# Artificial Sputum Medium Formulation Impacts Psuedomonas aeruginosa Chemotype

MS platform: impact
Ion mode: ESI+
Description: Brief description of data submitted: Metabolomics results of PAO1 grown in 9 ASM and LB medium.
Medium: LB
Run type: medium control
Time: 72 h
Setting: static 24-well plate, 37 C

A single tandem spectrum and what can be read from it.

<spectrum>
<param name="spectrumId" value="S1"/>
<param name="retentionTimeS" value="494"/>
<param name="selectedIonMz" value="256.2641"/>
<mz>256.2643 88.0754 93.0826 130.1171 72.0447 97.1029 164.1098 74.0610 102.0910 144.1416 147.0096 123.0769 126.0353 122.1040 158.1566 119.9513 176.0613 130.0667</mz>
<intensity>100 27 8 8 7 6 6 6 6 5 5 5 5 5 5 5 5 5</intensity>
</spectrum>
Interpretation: [M+H]+ of C16H33NO; a weak lead is Palmitamide, CCCCCCCCCCCCCCCC(N)=O or something close to it.
